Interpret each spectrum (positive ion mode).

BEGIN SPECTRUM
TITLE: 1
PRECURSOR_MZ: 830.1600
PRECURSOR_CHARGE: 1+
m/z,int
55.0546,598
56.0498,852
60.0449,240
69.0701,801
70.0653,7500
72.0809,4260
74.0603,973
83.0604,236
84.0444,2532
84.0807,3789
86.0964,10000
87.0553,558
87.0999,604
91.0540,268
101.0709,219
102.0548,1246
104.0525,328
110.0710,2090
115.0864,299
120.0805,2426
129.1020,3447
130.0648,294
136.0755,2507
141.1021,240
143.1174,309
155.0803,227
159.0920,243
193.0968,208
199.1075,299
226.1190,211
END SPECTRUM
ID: Small ions: 136.0755 C8H10NO+, 129.1020 C6H13N2O+, 120.0805 C8H10N+, 110.0710 C5H8N3+, 102.0548 C4H8NO2+, 87.0553 C3H7N2O+, 86.0964 C5H12N+, 84.0807 C5H10N+, 84.0444 C4H6NO+, 74.0603 C3H8NO+, 72.0809 C4H10N+, 70.0653 C4H8N+, 69.0701 C5H9+, 56.0498 C3H6N+, 55.0546 C4H7+. Possible markers: 136.0755 (tyrosine immonium), 120.0805 (phenylalanine immonium), 110.0710 (histidine immonium). No confident formula. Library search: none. Eluted at 273 s.

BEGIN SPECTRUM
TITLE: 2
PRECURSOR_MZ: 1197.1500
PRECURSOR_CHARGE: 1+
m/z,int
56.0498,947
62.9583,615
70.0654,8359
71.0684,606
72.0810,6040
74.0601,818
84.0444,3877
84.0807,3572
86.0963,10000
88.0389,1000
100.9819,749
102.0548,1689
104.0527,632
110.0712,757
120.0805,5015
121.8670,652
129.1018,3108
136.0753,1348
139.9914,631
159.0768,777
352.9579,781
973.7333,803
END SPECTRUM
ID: Small ions: 136.0753 C8H10NO+, 129.1018 C6H13N2O+, 120.0805 C8H10N+, 110.0712 C5H8N3+, 102.0548 C4H8NO2+, 88.0389 C3H6NO2+, 86.0963 C5H12N+, 84.0807 C5H10N+, 84.0444 C4H6NO+, 74.0601 C3H8NO+, 72.0810 C4H10N+, 70.0654 C4H8N+, 56.0498 C3H6N+. Possible markers: 120.0805 (phenylalanine immonium), 86.0963 (leucine or isoleucine immonium), 84.0807 (lysine or pipecolate immonium). No confident formula. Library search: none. Eluted at 287 s.

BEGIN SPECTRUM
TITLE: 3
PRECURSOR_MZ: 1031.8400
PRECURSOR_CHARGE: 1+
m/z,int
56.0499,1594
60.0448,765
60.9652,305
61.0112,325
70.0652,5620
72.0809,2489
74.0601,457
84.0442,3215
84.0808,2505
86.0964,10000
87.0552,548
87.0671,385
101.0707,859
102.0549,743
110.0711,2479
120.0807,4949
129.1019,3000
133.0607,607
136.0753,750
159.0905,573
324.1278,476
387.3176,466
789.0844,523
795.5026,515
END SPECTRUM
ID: Small ions: 136.0753 C8H10NO+, 129.1019 C6H13N2O+, 120.0807 C8H10N+, 110.0711 C5H8N3+, 102.0549 C4H8NO2+, 101.0707 C4H9N2O+, 87.0552 C3H7N2O+, 86.0964 C5H12N+, 84.0808 C5H10N+, 84.0442 C4H6NO+, 72.0809 C4H10N+, 70.0652 C4H8N+, 60.0448 C2H6NO+, 56.0499 C3H6N+. Possible markers: 120.0807 (phenylalanine immonium), 110.0711 (histidine immonium), 86.0964 (leucine or isoleucine immonium). No confident formula. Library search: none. Eluted at 300 s.

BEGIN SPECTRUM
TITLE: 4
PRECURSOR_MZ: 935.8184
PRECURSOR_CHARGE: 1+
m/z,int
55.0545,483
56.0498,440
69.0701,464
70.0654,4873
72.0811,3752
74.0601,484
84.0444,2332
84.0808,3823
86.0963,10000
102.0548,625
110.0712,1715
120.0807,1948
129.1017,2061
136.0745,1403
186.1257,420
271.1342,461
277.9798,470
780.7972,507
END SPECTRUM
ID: Small ions: 120.0807 C8H10N+, 110.0712 C5H8N3+, 102.0548 C4H8NO2+, 86.0963 C5H12N+, 84.0808 C5H10N+, 84.0444 C4H6NO+, 72.0811 C4H10N+, 70.0654 C4H8N+. Possible markers: 120.0807 (phenylalanine immonium), 110.0712 (histidine immonium), 86.0963 (leucine or isoleucine immonium). No confident formula. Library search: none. Eluted at 326 s.

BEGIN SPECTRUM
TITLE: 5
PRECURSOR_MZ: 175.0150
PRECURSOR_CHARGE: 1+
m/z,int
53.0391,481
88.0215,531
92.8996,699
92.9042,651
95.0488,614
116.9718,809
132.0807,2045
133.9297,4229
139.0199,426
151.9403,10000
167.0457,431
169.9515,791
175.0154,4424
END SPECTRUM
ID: Reads as inorganic or metal-containing ion. Eluted at 449 s.

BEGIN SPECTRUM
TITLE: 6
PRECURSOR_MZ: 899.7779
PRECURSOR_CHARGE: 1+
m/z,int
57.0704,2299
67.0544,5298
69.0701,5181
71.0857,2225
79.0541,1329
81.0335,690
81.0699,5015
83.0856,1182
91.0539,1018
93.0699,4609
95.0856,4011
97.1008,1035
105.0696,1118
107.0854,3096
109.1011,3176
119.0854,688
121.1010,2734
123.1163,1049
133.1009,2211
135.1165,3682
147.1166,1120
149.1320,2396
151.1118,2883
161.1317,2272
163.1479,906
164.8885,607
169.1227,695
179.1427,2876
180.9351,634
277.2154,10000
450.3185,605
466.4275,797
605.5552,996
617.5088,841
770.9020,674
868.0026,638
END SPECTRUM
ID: Small ions: 169.1227 C10H17O2+, 163.1479 C12H19+, 161.1317 C12H17+, 151.1118 C10H15O+, 149.1320 C11H17+, 147.1166 C11H15+, 135.1165 C10H15+, 133.1009 C10H13+, 123.1163 C9H15+, 121.1010 C9H13+, 119.0854 C9H11+, 109.1011 C8H13+, 107.0854 C8H11+, 105.0696 C8H9+, 97.1008 C7H13+, 95.0856 C7H11+, 93.0699 C7H9+, 91.0539 C7H7+, 83.0856 C6H11+, 81.0699 C6H9+, 81.0335 C5H5O+, 79.0541 C6H7+, 71.0857 C5H11+, 69.0701 C5H9+, 67.0544 C5H7+, 57.0704 C4H9+. No confident formula. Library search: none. Eluted at 607 s.

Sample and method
Sample origin: Mus musculus
Acquired on: Q Exactive
Study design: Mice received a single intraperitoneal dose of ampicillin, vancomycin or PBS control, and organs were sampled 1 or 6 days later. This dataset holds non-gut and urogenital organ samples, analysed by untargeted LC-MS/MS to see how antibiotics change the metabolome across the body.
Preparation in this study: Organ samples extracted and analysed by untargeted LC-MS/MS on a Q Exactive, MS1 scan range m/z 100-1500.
Sample metadata: sex: female; material: brain
Dataset: ABX 3D Mouse Plates 22-28
MassIVE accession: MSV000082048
